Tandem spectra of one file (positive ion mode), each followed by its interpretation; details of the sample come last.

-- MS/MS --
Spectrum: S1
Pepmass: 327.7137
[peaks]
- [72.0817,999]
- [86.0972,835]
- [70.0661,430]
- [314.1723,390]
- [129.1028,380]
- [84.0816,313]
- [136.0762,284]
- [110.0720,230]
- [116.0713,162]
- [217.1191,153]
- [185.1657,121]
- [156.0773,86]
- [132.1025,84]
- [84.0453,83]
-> Small ions: 116.0713 C5H10NO2+, 110.0720 C5H8N3+, 86.0972 C5H12N+, 84.0816 C5H10N+, 84.0453 C4H6NO+, 72.0817 C4H10N+, 70.0661 C4H8N+. Commonly read as 110.0720 (histidine immonium), 86.0972 (leucine or isoleucine immonium), 84.0816 (lysine or pipecolate immonium), though other structures fit. RT 8.7 min.

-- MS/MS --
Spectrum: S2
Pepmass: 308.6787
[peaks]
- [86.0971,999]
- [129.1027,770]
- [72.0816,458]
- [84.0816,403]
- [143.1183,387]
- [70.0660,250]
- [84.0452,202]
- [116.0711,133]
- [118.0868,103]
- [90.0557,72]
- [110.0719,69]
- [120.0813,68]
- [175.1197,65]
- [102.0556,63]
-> Small ions: 102.0556 C4H8NO2+, 90.0557 C3H8NO2+, 86.0971 C5H12N+, 84.0816 C5H10N+, 84.0452 C4H6NO+, 72.0816 C4H10N+, 70.0660 C4H8N+. Commonly read as 86.0971 (leucine or isoleucine immonium), 84.0816 (lysine or pipecolate immonium), 84.0452 (glutamate or glutamine fragment), though other structures fit. RT 8.7 min.

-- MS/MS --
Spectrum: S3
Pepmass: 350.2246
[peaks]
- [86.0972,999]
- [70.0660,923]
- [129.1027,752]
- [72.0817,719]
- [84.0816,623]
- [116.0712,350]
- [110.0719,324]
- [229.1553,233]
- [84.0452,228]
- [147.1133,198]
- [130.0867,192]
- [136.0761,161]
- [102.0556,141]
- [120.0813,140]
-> Small ions: 147.1133 C6H15N2O2+, 120.0813 C8H10N+, 116.0712 C5H10NO2+, 110.0719 C5H8N3+, 102.0556 C4H8NO2+, 86.0972 C5H12N+, 84.0816 C5H10N+, 84.0452 C4H6NO+, 72.0817 C4H10N+, 70.0660 C4H8N+. Commonly read as 110.0719 (histidine immonium), 86.0972 (leucine or isoleucine immonium), 84.0816 (lysine or pipecolate immonium), though other structures fit. RT 8.7 min.

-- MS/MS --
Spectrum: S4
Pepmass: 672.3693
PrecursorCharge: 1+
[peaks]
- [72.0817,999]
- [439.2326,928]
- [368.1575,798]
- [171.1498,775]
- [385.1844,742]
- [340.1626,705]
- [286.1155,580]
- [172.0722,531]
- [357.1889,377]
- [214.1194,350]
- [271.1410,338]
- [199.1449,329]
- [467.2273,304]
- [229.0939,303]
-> Small ions: 172.0722 C6H10N3O3+, 72.0817 C4H10N+. RT 8.7 min.

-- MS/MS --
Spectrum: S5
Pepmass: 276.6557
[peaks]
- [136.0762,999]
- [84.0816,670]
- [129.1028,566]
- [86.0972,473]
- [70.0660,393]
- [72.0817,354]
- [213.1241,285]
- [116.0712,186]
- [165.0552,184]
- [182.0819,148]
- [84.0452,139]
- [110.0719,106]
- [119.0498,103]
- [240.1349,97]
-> Small ions: 72.0817 C4H10N+, 70.0660 C4H8N+. Commonly read as 70.0660 (proline immonium), though other structures fit. RT 8.7 min.

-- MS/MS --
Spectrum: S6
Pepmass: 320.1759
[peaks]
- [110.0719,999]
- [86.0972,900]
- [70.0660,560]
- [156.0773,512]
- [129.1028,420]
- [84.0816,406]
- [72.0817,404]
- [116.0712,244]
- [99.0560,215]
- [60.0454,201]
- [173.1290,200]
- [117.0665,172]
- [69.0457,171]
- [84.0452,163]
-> Small ions: 156.0773 C6H10N3O2+, 129.1028 C6H13N2O+, 117.0665 C4H9N2O2+, 116.0712 C5H10NO2+, 110.0719 C5H8N3+, 99.0560 C4H7N2O+, 86.0972 C5H12N+, 84.0816 C5H10N+, 84.0452 C4H6NO+, 72.0817 C4H10N+, 70.0660 C4H8N+, 69.0457 C3H5N2+, 60.0454 C2H6NO+. Commonly read as 110.0719 (histidine immonium), 86.0972 (leucine or isoleucine immonium), 84.0816 (lysine or pipecolate immonium), though other structures fit. Ranked ion formulas (unconfirmed): C20H22N3O+ (71% of fragment height). RT 8.8 min.

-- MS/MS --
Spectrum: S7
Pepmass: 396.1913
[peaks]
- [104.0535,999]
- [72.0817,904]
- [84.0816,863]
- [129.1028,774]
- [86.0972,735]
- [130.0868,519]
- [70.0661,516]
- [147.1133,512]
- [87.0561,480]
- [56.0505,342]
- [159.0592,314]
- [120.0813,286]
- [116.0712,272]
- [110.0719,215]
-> Small ions: 147.1133 C6H15N2O2+, 130.0868 C6H12NO2+, 129.1028 C6H13N2O+, 120.0813 C8H10N+, 116.0712 C5H10NO2+, 110.0719 C5H8N3+, 87.0561 C3H7N2O+, 86.0972 C5H12N+, 84.0816 C5H10N+, 72.0817 C4H10N+, 70.0661 C4H8N+, 56.0505 C3H6N+. Commonly read as 120.0813 (phenylalanine immonium), 110.0719 (histidine immonium), 86.0972 (leucine or isoleucine immonium), though other structures fit. RT 8.8 min.

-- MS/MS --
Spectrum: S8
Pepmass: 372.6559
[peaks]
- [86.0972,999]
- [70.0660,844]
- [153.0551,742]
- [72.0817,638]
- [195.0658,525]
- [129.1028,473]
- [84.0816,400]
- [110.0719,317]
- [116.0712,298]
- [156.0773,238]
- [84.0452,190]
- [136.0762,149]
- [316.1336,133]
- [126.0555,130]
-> Small ions: 156.0773 C6H10N3O2+, 129.1028 C6H13N2O+, 126.0555 C6H8NO2+, 116.0712 C5H10NO2+, 110.0719 C5H8N3+, 86.0972 C5H12N+, 84.0816 C5H10N+, 84.0452 C4H6NO+, 72.0817 C4H10N+, 70.0660 C4H8N+. Commonly read as 110.0719 (histidine immonium), 86.0972 (leucine or isoleucine immonium), 84.0816 (lysine or pipecolate immonium), though other structures fit. RT 8.8 min.

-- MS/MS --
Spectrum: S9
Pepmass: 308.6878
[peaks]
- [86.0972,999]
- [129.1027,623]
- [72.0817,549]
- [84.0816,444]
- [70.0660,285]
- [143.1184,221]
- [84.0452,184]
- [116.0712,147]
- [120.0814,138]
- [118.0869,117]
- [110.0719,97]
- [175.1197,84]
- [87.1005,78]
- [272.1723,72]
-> Small ions: 86.0972 C5H12N+, 84.0816 C5H10N+, 84.0452 C4H6NO+, 72.0817 C4H10N+, 70.0660 C4H8N+. Commonly read as 86.0972 (leucine or isoleucine immonium), 84.0816 (lysine or pipecolate immonium), 84.0452 (glutamate or glutamine fragment), though other structures fit. RT 8.8 min.

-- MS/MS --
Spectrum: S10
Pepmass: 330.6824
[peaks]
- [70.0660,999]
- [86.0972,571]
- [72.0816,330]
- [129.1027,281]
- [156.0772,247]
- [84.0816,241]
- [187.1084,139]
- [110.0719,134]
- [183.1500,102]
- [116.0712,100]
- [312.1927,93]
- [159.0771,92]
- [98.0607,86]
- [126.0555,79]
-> Small ions: 126.0555 C6H8NO2+, 116.0712 C5H10NO2+, 110.0719 C5H8N3+, 98.0607 C5H8NO+, 86.0972 C5H12N+, 84.0816 C5H10N+, 72.0816 C4H10N+, 70.0660 C4H8N+. Commonly read as 86.0972 (leucine or isoleucine immonium), 84.0816 (lysine or pipecolate immonium), 70.0660 (proline immonium), though other structures fit. RT 8.8 min.

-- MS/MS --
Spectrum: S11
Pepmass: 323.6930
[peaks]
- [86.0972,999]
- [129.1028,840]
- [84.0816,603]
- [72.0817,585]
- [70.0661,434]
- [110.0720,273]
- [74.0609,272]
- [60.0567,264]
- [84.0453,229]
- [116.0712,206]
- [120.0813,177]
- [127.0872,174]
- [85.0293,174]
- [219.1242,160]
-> Small ions: 120.0813 C8H10N+, 116.0712 C5H10NO2+, 110.0720 C5H8N3+, 86.0972 C5H12N+, 85.0293 C4H5O2+, 84.0816 C5H10N+, 84.0453 C4H6NO+, 74.0609 C3H8NO+, 72.0817 C4H10N+, 70.0661 C4H8N+. Commonly read as 120.0813 (phenylalanine immonium), 110.0720 (histidine immonium), 86.0972 (leucine or isoleucine immonium), though other structures fit. RT 8.8 min.

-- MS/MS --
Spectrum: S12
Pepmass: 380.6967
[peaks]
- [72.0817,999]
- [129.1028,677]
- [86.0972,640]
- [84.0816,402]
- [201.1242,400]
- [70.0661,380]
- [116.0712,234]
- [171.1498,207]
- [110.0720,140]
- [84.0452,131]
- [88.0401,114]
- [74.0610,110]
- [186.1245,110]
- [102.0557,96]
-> Small ions: 129.1028 C6H13N2O+, 116.0712 C5H10NO2+, 110.0720 C5H8N3+, 102.0557 C4H8NO2+, 88.0401 C3H6NO2+, 86.0972 C5H12N+, 84.0816 C5H10N+, 84.0452 C4H6NO+, 74.0610 C3H8NO+, 72.0817 C4H10N+, 70.0661 C4H8N+. Commonly read as 86.0972 (leucine or isoleucine immonium), 84.0816 (lysine or pipecolate immonium), 70.0661 (proline immonium), though other structures fit. RT 8.8 min.

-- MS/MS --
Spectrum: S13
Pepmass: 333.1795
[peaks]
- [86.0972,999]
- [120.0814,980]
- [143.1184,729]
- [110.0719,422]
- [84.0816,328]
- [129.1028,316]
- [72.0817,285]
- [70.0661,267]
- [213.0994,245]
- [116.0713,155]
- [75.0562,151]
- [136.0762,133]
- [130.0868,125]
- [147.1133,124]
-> Small ions: 147.1133 C6H15N2O2+, 130.0868 C6H12NO2+, 129.1028 C6H13N2O+, 120.0814 C8H10N+, 116.0713 C5H10NO2+, 110.0719 C5H8N3+, 86.0972 C5H12N+, 84.0816 C5H10N+, 75.0562 C2H7N2O+, 72.0817 C4H10N+, 70.0661 C4H8N+. Commonly read as 120.0814 (phenylalanine immonium), 110.0719 (histidine immonium), 86.0972 (leucine or isoleucine immonium), though other structures fit. RT 8.8 min.

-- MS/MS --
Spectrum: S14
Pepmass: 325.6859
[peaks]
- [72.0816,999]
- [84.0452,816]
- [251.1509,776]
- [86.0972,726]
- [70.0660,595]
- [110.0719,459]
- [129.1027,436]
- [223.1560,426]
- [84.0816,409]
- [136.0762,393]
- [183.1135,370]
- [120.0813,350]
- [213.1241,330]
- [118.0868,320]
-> Small ions: 120.0813 C8H10N+, 118.0868 C5H12NO2+, 110.0719 C5H8N3+, 86.0972 C5H12N+, 84.0816 C5H10N+, 84.0452 C4H6NO+, 72.0816 C4H10N+, 70.0660 C4H8N+. Commonly read as 120.0813 (phenylalanine immonium), 110.0719 (histidine immonium), 86.0972 (leucine or isoleucine immonium), though other structures fit. RT 8.8 min.

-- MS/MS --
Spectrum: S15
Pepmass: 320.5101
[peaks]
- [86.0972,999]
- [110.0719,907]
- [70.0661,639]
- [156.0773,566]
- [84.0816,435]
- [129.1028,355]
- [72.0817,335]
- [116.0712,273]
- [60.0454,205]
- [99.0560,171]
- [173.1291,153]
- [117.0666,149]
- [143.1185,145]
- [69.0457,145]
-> Small ions: 117.0666 C4H9N2O2+, 116.0712 C5H10NO2+, 110.0719 C5H8N3+, 99.0560 C4H7N2O+, 86.0972 C5H12N+, 84.0816 C5H10N+, 72.0817 C4H10N+, 70.0661 C4H8N+, 69.0457 C3H5N2+, 60.0454 C2H6NO+. Commonly read as 110.0719 (histidine immonium), 86.0972 (leucine or isoleucine immonium), 84.0816 (lysine or pipecolate immonium), though other structures fit. RT 8.8 min.

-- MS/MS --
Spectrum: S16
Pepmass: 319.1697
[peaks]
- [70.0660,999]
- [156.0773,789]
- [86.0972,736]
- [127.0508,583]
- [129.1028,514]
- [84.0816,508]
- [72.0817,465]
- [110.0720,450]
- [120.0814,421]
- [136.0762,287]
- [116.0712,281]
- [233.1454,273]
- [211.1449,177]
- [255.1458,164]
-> Small ions: 129.1028 C6H13N2O+, 127.0508 C5H7N2O2+, 120.0814 C8H10N+, 116.0712 C5H10NO2+, 110.0720 C5H8N3+, 86.0972 C5H12N+, 84.0816 C5H10N+, 72.0817 C4H10N+, 70.0660 C4H8N+. Commonly read as 120.0814 (phenylalanine immonium), 110.0720 (histidine immonium), 86.0972 (leucine or isoleucine immonium), though other structures fit. RT 8.8 min.

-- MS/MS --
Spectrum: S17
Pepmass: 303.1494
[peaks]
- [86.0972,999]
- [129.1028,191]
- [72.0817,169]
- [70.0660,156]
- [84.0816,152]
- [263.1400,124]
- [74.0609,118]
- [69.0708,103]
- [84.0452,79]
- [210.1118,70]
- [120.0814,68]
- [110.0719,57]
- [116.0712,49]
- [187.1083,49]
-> Small ions: 129.1028 C6H13N2O+, 120.0814 C8H10N+, 110.0719 C5H8N3+, 86.0972 C5H12N+, 84.0816 C5H10N+, 84.0452 C4H6NO+, 74.0609 C3H8NO+, 72.0817 C4H10N+, 70.0660 C4H8N+, 69.0708 C5H9+. Commonly read as 86.0972 (leucine or isoleucine immonium), 84.0816 (lysine or pipecolate immonium), 70.0660 (proline immonium), though other structures fit. Ranked ion formulas (unconfirmed): C12H23N4O3S+ (91% of fragment height); C20H19N2O+ (65% of fragment height). RT 8.8 min.

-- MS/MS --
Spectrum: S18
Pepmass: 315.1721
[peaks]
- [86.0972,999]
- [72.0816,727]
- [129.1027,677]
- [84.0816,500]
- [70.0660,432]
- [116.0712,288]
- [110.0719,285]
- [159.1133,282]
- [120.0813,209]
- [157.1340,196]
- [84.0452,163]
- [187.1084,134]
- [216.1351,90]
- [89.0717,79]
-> Small ions: 120.0813 C8H10N+, 116.0712 C5H10NO2+, 110.0719 C5H8N3+, 89.0717 C3H9N2O+, 86.0972 C5H12N+, 84.0816 C5H10N+, 84.0452 C4H6NO+, 72.0816 C4H10N+, 70.0660 C4H8N+. Commonly read as 120.0813 (phenylalanine immonium), 110.0719 (histidine immonium), 86.0972 (leucine or isoleucine immonium), though other structures fit. Ranked ion formulas (unconfirmed): C18H23N2O3+ (88% of fragment height). RT 8.8 min.

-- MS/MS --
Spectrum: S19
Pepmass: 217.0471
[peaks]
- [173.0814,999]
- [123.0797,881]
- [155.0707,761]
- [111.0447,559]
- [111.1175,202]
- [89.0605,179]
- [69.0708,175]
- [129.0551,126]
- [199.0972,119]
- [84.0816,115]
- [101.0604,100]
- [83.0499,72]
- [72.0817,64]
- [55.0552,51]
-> Small ions: 129.0551 C6H9O3+, 111.0447 C6H7O2+, 89.0605 C4H9O2+, 83.0499 C5H7O+, 55.0552 C4H7+. Commonly read as 89.0605 (polyethylene glycol unit), though other structures fit. RT 8.8 min.

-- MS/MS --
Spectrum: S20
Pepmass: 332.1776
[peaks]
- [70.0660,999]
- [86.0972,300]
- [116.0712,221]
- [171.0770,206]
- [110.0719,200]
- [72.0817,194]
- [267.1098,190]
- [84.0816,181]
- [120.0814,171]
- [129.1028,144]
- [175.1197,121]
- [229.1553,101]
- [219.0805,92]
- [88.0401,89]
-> Small ions: 171.0770 C7H11N2O3+, 129.1028 C6H13N2O+, 120.0814 C8H10N+, 116.0712 C5H10NO2+, 110.0719 C5H8N3+, 88.0401 C3H6NO2+, 86.0972 C5H12N+, 84.0816 C5H10N+, 72.0817 C4H10N+, 70.0660 C4H8N+. Commonly read as 120.0814 (phenylalanine immonium), 110.0719 (histidine immonium), 86.0972 (leucine or isoleucine immonium), though other structures fit. RT 8.9 min.

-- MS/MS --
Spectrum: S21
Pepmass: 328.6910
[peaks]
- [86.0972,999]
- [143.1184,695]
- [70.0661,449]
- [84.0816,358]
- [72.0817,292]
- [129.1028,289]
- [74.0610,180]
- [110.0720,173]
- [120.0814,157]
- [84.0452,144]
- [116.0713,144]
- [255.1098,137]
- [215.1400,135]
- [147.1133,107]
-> Small ions: 120.0814 C8H10N+, 116.0713 C5H10NO2+, 110.0720 C5H8N3+, 86.0972 C5H12N+, 84.0816 C5H10N+, 84.0452 C4H6NO+, 74.0610 C3H8NO+, 72.0817 C4H10N+, 70.0661 C4H8N+. Commonly read as 120.0814 (phenylalanine immonium), 110.0720 (histidine immonium), 86.0972 (leucine or isoleucine immonium), though other structures fit. RT 8.9 min.

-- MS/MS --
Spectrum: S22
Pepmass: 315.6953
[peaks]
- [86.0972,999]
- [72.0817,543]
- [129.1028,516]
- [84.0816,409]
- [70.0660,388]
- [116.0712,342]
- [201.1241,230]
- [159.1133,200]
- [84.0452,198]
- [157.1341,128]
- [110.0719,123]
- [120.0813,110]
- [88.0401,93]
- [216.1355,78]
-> Small ions: 110.0719 C5H8N3+, 88.0401 C3H6NO2+, 86.0972 C5H12N+, 84.0816 C5H10N+, 84.0452 C4H6NO+, 72.0817 C4H10N+, 70.0660 C4H8N+. Commonly read as 86.0972 (leucine or isoleucine immonium), 84.0816 (lysine or pipecolate immonium), 84.0452 (glutamate or glutamine fragment), though other structures fit. RT 8.9 min.

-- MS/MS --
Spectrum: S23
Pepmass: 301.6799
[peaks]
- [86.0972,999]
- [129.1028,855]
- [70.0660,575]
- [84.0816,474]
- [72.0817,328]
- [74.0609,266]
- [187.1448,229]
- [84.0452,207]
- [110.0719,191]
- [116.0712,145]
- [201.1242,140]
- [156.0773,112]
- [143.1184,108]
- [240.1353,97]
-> Small ions: 86.0972 C5H12N+, 84.0816 C5H10N+, 84.0452 C4H6NO+, 74.0609 C3H8NO+, 72.0817 C4H10N+, 70.0660 C4H8N+. Commonly read as 86.0972 (leucine or isoleucine immonium), 84.0816 (lysine or pipecolate immonium), 84.0452 (glutamate or glutamine fragment), though other structures fit. RT 8.9 min.

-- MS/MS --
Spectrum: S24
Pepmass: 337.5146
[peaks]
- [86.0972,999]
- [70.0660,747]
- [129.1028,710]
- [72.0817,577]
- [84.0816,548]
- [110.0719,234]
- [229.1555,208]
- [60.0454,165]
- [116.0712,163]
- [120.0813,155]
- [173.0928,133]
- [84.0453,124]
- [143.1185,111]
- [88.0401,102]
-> Small ions: 129.1028 C6H13N2O+, 120.0813 C8H10N+, 116.0712 C5H10NO2+, 110.0719 C5H8N3+, 88.0401 C3H6NO2+, 86.0972 C5H12N+, 84.0816 C5H10N+, 84.0453 C4H6NO+, 72.0817 C4H10N+, 70.0660 C4H8N+, 60.0454 C2H6NO+. Commonly read as 120.0813 (phenylalanine immonium), 110.0719 (histidine immonium), 86.0972 (leucine or isoleucine immonium), though other structures fit. RT 8.9 min.

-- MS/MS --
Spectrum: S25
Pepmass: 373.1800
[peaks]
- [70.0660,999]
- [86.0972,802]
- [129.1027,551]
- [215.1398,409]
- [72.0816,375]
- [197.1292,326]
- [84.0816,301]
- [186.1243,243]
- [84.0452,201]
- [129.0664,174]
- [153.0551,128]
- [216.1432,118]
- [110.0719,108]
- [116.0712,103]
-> Ranked ion formulas (unconfirmed): C17H29N2O5S+ (91% of fragment height). The first would be C17H28N2O5S as [M+H]+. If C17H29N2O5S+: main product ions: 215.1398 C10H19N2O3+, 197.1292 C10H17N2O2+, 153.0551 C8H9O3+, 129.1027 C6H13N2O+, 129.0664 C5H9N2O2+, 116.0712 C5H10NO2+, 86.0972 C5H12N+, 84.0816 C5H10N+, 84.0452 C4H6NO+, 72.0816 C4H10N+, 70.0660 C4H8N+. RT 8.9 min.

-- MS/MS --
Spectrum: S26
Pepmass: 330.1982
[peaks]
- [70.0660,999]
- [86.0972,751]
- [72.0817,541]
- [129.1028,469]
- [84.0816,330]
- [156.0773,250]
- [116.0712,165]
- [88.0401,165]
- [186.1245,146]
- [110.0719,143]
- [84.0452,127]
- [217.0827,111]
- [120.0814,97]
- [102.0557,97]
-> Small ions: 156.0773 C6H10N3O2+, 129.1028 C6H13N2O+, 120.0814 C8H10N+, 116.0712 C5H10NO2+, 110.0719 C5H8N3+, 102.0557 C4H8NO2+, 88.0401 C3H6NO2+, 86.0972 C5H12N+, 84.0816 C5H10N+, 84.0452 C4H6NO+, 72.0817 C4H10N+, 70.0660 C4H8N+. Commonly read as 86.0972 (leucine or isoleucine immonium), 84.0816 (lysine or pipecolate immonium), 70.0660 (proline immonium), though other structures fit. RT 8.9 min.

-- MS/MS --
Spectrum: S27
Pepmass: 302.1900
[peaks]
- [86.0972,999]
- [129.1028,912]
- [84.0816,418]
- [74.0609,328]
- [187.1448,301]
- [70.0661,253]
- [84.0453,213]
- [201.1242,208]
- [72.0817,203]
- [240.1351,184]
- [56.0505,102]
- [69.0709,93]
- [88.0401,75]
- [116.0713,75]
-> Small ions: 129.1028 C6H13N2O+, 116.0713 C5H10NO2+, 88.0401 C3H6NO2+, 86.0972 C5H12N+, 84.0816 C5H10N+, 84.0453 C4H6NO+, 74.0609 C3H8NO+, 72.0817 C4H10N+, 70.0661 C4H8N+, 69.0709 C5H9+, 56.0505 C3H6N+. Commonly read as 86.0972 (leucine or isoleucine immonium), 84.0816 (lysine or pipecolate immonium), 84.0453 (glutamate or glutamine fragment), though other structures fit. Ranked ion formulas (unconfirmed): C14H28N3O2S+ (90% of fragment height). RT 8.9 min.

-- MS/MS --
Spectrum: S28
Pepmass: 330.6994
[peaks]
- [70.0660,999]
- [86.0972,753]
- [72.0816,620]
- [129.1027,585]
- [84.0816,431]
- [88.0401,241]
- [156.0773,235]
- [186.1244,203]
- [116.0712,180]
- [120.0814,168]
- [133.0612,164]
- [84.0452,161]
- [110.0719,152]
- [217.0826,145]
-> Small ions: 120.0814 C8H10N+, 116.0712 C5H10NO2+, 110.0719 C5H8N3+, 88.0401 C3H6NO2+, 86.0972 C5H12N+, 84.0816 C5H10N+, 84.0452 C4H6NO+, 72.0816 C4H10N+, 70.0660 C4H8N+. Commonly read as 120.0814 (phenylalanine immonium), 110.0719 (histidine immonium), 86.0972 (leucine or isoleucine immonium), though other structures fit. RT 8.9 min.

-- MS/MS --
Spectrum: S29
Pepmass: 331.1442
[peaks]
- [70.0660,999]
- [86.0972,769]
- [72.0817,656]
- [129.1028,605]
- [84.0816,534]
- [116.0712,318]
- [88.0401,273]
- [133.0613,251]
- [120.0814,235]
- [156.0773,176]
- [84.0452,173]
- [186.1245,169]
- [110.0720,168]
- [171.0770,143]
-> Small ions: 171.0770 C7H11N2O3+, 156.0773 C6H10N3O2+, 129.1028 C6H13N2O+, 120.0814 C8H10N+, 116.0712 C5H10NO2+, 110.0720 C5H8N3+, 88.0401 C3H6NO2+, 86.0972 C5H12N+, 84.0816 C5H10N+, 84.0452 C4H6NO+, 72.0817 C4H10N+, 70.0660 C4H8N+. Commonly read as 120.0814 (phenylalanine immonium), 110.0720 (histidine immonium), 86.0972 (leucine or isoleucine immonium), though other structures fit. Ranked ion formulas (unconfirmed): C13H23N4O4S+ (97% of fragment height). RT 8.9 min.

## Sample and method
Organism: Mus musculus
Mass spectrometer: Q-Exactive
Study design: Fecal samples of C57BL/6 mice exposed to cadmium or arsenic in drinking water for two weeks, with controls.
Sample metadata: time: 2 weeks exposure; material: feces; medium: drinking water; strain: C57BL/6; method: nanoLC Q-Exactive positive DDA
Project: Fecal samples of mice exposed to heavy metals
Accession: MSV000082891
